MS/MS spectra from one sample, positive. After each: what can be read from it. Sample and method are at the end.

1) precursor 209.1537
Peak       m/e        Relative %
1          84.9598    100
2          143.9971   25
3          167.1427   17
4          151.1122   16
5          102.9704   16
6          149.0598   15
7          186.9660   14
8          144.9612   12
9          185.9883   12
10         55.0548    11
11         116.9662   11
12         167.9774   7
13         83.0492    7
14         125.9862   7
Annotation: Ion formula probably C13H21O2+. Much of the strong signal is not assigned to this ion. Retention 129 s.

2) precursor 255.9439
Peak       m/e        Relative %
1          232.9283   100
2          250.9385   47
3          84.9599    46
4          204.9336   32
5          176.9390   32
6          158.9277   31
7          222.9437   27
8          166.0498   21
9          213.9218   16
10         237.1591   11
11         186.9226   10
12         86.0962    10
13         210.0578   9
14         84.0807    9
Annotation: Reads as inorganic or metal-containing ion. (p = 0.80). Retention 132 s.

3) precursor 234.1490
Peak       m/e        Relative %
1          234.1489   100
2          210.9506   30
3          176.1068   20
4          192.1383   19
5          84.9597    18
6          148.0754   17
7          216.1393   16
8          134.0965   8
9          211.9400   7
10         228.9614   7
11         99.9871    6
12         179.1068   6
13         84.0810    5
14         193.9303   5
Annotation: Composition C14H20NO2+; not identified further. (p = 0.99). Retention 130 s.
Peak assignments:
- 234.1489: C14H20NO2+ precursor
- 216.1393: C14H18NO+ loss of H2O
- 192.1383: C12H18NO+ loss of C2H2O
- 179.1068: C11H15O2+ loss of C3H5N
- 176.1068: C11H14NO+ loss of C3H6O
- 148.0754: C9H10NO+ loss of C5H10O
- 134.0965: C9H12N+
- 84.0810: C5H10N+

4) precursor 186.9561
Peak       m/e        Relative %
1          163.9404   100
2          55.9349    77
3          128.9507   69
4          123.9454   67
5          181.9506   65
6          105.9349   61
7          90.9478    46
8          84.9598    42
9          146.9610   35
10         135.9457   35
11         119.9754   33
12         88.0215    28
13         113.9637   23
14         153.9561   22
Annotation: Reads as inorganic or metal-containing ion. (p = 0.80). Retention 122 s.

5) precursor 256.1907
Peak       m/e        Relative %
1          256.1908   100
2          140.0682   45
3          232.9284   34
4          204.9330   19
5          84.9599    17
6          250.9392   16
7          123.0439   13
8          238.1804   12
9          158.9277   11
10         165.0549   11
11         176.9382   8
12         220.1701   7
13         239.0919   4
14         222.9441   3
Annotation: Composition C14H26NO3+; not identified further. A better scan would help confirm this. Much of the strong signal is not assigned to this ion. Retention 128 s.

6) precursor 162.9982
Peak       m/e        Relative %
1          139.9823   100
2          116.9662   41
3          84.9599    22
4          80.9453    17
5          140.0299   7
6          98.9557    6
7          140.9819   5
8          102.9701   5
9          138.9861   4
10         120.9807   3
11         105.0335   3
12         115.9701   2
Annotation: Reads as inorganic or metal-containing ion. (p = 0.80). Retention 124 s.

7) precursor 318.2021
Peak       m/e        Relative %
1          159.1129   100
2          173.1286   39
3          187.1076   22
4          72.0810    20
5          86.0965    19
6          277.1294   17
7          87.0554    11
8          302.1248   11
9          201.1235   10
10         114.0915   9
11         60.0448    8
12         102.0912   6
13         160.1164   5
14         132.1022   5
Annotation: Tentatively Ser-Val-Leu, CC(C)CC(NC(=O)C(NC(=O)C(N)CO)C(C)C)C(=O)O or a related isomer (C14H27N3O5, [M+H]+). Class: Carboxylic acids and derivatives. (p = 0.52). Retention 121 s.
Structure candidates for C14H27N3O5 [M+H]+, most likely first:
- Ser-Val-Ile, CCC(C)C(NC(=O)C(NC(=O)C(N)CO)C(C)C)C(=O)O, p=0.20
- Ser-Val-Leu, CC(C)CC(NC(=O)C(NC(=O)C(N)CO)C(C)C)C(=O)O, p=0.15
- Ser-Leu-Val, CC(C)CC(NC(=O)C(N)CO)C(=O)NC(C(=O)O)C(C)C, p=0.07
- other, p=0.58
Peak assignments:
- 201.1235: C9H17N2O3+
- 187.1076: C8H15N2O3+
- 173.1286: C8H17N2O2+
- 159.1129: C7H15N2O2+
- 132.1022: C6H14NO2+
- 114.0915: C6H12NO+
- 102.0912: C5H12NO+
- 87.0554: C3H7N2O+
- 86.0965: C5H12N+
- 72.0810: C4H10N+
- 60.0448: C2H6NO+

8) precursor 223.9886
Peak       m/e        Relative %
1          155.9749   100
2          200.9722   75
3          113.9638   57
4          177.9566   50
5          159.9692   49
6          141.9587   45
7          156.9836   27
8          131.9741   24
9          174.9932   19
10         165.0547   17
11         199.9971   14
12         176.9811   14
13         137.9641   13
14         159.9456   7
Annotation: Reads as inorganic or metal-containing ion. (p = 0.80). Retention 130 s.

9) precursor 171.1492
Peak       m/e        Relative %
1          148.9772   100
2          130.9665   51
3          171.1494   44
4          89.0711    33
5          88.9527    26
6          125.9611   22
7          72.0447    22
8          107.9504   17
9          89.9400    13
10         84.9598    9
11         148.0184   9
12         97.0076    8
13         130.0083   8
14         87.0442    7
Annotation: Ion formula probably C9H19N2O+. Much of the strong signal is not assigned to this ion. Retention 123 s.

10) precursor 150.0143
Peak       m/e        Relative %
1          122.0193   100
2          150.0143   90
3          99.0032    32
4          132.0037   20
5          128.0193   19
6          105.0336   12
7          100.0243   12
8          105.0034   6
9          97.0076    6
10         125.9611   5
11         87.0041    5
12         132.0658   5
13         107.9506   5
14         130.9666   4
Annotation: Precursor loses H2O to 132.0037, CO to 122.0193. Retention 132 s.

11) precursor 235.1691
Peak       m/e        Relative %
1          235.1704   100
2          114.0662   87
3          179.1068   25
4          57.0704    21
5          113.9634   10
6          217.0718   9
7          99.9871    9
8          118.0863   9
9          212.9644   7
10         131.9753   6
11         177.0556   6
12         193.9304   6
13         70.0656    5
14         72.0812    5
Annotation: C15H23O2+; most likely C15H22O2 as [M+H]+. No structure assigned. Retention 120 s.

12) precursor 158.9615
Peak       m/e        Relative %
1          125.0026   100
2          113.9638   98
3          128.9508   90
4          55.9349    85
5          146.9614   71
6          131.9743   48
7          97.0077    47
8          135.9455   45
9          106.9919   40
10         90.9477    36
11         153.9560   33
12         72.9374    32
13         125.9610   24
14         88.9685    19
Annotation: Reads as inorganic or metal-containing ion. (p = 0.80). Retention 133 s.

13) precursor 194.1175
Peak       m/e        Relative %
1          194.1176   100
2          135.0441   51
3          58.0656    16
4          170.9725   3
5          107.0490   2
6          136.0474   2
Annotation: Tentatively (4-carboxyphenyl)methyl-trimethylazanium, C[N+](C)(C)Cc1ccc(C(=O)O)cc1 (C11H16NO2, [M]+). (p = 0.58). Retention 123 s.
Structure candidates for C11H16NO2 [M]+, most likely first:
- (4-carboxyphenyl)methyl-trimethylazanium, C[N+](C)(C)Cc1ccc(C(=O)O)cc1, p=0.58
- (3-carboxyphenyl)methyl-trimethylazanium, C[N+](C)(C)Cc1cccc(C(=O)O)c1, p=0.06
- other, p=0.36
Peak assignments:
- 194.1176: C11H16NO2+ precursor
- 135.0441: C8H7O2+ loss of C3H9N
- 107.0490: C7H7O+ loss of C4H9NO
- 58.0656: C3H8N+

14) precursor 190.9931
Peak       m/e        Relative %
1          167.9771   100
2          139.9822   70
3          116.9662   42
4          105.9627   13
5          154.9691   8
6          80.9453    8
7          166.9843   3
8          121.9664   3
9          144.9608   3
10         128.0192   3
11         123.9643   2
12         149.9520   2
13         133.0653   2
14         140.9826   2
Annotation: Reads as inorganic or metal-containing ion. (p = 0.80). Retention 126 s.

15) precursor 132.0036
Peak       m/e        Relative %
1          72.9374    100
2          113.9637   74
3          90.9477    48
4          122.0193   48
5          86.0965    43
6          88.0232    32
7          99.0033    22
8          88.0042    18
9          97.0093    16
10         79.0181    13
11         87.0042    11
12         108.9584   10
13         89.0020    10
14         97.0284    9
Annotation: Unknown. Retention 127 s.

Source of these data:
Sample origin: Mus musculus
Instrument: Q Exactive
Preparation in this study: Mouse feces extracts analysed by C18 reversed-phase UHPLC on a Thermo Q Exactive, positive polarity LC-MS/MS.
This injection: genotype: Fpr1 knockout; material: feces; medium: normal chow diet
Title: SEED - Fpr1
Tags: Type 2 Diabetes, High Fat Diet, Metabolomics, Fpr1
